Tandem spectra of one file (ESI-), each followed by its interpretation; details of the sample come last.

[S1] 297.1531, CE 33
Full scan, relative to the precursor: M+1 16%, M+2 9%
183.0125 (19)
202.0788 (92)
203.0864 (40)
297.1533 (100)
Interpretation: C16H25O3S-; most likely C16H26O3S as [M-H]-. No structure assigned. Retention time: 24 s.

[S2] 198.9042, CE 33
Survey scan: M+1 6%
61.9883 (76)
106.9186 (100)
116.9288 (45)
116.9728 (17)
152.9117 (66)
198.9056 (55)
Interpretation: Reads as inorganic or metal-containing ion. (p = 0.80). Retention time: 23 s.

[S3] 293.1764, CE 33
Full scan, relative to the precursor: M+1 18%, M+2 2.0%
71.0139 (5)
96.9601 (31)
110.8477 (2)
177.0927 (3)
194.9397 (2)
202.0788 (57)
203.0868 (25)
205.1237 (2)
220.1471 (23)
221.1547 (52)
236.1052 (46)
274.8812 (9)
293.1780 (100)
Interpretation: Reads as copper adduct ion (CuC14H32NO-). (p = 0.62). Retention time: 26 s.

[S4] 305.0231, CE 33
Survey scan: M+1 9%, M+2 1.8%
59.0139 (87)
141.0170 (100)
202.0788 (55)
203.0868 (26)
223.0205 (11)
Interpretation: Reads as salt cluster ion (C8H12O8Na3-). (p = 0.97). Retention time: 26 s.

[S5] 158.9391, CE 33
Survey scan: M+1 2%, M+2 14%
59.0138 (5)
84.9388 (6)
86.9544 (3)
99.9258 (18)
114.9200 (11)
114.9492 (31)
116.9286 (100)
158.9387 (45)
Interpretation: Reads as inorganic or metal-containing ion. (p = 0.80). Retention time: 25 s.

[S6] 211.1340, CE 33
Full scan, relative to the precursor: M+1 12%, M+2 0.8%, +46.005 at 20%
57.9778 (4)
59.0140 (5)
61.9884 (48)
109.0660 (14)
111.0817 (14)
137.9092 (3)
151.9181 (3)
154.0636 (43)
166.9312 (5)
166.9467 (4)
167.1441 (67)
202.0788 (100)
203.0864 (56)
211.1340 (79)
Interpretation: Ion formula C12H19O3-; adduct and structure open. Retention time: 26 s.

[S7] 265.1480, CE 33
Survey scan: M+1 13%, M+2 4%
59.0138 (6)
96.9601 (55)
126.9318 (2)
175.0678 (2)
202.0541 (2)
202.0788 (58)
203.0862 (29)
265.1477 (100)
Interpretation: Ion formula C12H25O4S-; adduct and structure open. Retention time: 22 s.

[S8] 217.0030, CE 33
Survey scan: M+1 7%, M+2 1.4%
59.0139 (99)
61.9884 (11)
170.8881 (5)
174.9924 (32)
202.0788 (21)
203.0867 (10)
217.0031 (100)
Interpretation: Losses from the precursor: C2H2O to 174.9924. Small ions: 59.0139 C2H3O2-. Retention time: 24 s.

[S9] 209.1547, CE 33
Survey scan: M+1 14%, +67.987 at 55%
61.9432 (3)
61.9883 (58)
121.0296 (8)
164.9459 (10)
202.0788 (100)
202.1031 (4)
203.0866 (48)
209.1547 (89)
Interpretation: Ion formula C13H21O2-; adduct and structure open. May be an in-source fragment. Some main peaks are unassigned, so the spectrum may be mixed. Retention time: 27 s.

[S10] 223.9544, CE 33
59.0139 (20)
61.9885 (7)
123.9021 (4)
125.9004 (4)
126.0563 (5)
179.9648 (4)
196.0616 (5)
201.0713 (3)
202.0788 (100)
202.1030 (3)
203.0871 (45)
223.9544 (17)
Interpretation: Unknown. The spectrum may be mixed. Retention time: 23 s.

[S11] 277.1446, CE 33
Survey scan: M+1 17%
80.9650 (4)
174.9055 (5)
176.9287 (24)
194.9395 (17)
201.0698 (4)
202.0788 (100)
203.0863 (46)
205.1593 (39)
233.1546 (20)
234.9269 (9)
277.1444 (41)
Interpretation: Ion formula C16H21O4-; adduct and structure open. Retention time: 24 s.

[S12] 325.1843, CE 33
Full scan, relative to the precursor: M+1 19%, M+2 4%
170.0044 (1)
183.0121 (37) <C8H7O3S->
184.0206 (2)
197.0272 (3) <C9H9O3S->
202.0788 (11)
203.0863 (6)
325.1843 (100) <precursor>
Interpretation: [M-H]- of C18H30O3S; a weak lead is 4-dodecan-6-ylbenzenesulfonic acid, CCCCCCC(CCCCC)c1ccc(S(=O)(=O)O)cc1 or something close to it. (p = 0.51). Retention time: 24 s.
Candidates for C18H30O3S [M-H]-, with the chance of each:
4-dodecan-3-ylbenzenesulfonic acid, CCCCCCCCCC(CC)c1ccc(S(=O)(=O)O)cc1 0.30
4-dodecan-2-ylbenzenesulfonic acid, CCCCCCCCCCC(C)c1ccc(S(=O)(=O)O)cc1 0.09
4-dodecan-6-ylbenzenesulfonic acid, CCCCCCC(CCCCC)c1ccc(S(=O)(=O)O)cc1 0.03
4-(4,6,8-trimethylnonan-3-yl)benzenesulfonic acid, CCC(c1ccc(S(=O)(=O)O)cc1)C(C)CC(C)CC(C)C 0.03
something else 0.55

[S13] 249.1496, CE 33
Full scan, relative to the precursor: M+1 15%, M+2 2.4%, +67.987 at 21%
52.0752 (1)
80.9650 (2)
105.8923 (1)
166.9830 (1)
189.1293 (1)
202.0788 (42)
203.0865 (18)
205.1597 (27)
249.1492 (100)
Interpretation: C15H21O3-; most likely C15H22O3 as [M-H]-. No structure assigned. Retention time: 27 s.

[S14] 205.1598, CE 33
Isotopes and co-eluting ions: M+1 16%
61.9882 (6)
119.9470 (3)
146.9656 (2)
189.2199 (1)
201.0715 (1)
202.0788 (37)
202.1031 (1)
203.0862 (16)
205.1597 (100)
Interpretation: Ion formula C14H21O-; adduct and structure open. May be an in-source fragment. Retention time: 27 s.

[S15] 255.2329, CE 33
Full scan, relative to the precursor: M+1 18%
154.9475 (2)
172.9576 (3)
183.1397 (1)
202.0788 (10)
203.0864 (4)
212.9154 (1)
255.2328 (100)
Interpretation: C16H31O2-; most likely C16H32O2 as [M-H]-. No structure assigned. Retention time: 29 s.

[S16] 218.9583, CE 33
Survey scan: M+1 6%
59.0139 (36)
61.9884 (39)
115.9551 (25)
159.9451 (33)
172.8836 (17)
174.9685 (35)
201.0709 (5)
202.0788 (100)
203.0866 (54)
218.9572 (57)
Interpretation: Losses from the precursor: CO2 to 174.9685. Retention time: 22 s.

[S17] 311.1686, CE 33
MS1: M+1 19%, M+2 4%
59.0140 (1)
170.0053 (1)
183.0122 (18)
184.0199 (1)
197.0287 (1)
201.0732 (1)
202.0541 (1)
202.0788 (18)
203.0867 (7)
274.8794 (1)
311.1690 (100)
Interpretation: C17H27O3S-; most likely C17H28O3S as [M-H]-. No structure assigned. Retention time: 25 s.

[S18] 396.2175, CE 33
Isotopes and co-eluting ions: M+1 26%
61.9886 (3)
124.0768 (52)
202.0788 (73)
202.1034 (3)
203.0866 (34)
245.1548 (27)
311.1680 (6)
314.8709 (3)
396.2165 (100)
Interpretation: Candidate ion formulas, none certain: C24H30NO4- (78% of fragment height). Top candidate: [M-H]- of C24H31NO4. If C24H30NO4-: fragment formulas: 245.1548 C16H21O2-, 124.0768 C7H10NO-. Retention time: 28 s.

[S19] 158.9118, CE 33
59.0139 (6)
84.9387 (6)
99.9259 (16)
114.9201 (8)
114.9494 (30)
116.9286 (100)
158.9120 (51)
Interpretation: Reads as inorganic or metal-containing ion. (p = 0.80) The spectrum may be mixed. Retention time: 27 s.

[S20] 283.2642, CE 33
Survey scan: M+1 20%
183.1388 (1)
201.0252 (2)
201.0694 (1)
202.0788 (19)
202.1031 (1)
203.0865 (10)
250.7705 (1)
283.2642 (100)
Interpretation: Ion formula C18H35O2-; adduct and structure open. Retention time: 25 s.

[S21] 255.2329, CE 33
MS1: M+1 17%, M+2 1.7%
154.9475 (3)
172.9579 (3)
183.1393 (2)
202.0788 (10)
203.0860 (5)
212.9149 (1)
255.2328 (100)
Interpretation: C16H31O2-; most likely C16H32O2 as [M-H]-. No structure assigned. Retention time: 23 s.

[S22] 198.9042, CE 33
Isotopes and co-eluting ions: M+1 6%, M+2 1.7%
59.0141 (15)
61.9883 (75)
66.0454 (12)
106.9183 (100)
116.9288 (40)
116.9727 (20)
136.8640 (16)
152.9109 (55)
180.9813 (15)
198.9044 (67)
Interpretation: Reads as inorganic or metal-containing ion. (p = 0.80). Retention time: 29 s.

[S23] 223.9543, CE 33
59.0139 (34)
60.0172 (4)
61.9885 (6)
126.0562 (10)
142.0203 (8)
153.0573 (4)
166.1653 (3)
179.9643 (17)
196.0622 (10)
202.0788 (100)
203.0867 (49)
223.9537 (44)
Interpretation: No confident match or formula. The spectrum may be mixed. Retention time: 29 s.

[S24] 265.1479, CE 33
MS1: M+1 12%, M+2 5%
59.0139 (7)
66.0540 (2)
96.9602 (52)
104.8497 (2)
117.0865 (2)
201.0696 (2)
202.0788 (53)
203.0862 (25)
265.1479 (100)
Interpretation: Ion formula C12H25O4S-; adduct and structure open. Retention time: 27 s.

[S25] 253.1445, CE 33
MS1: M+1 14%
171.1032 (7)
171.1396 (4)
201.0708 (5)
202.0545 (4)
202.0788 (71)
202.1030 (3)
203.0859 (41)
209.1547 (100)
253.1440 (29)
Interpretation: [M-H]- of C14H22O4; a weak lead is C=C1C(=O)OC(CCCCCCCC)C1C(=O)O or something close to it. Retention time: 27 s.

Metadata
Mass spectrometer: Thermo Orbitrap Exploris 120
Run details: run type: pooled QC; chromatography: HILIC; ACQUITY UPLC BEH Amide (150 x 2.1 mm, 1.7 μm); material: Colon
Data set: The colon tissues from TIGARf/f mice,DSS-induced TIGARf/f mice,TIGARf/fVil1-Cre mice and DSS-induced TIGARf/fVil1-Cre mice
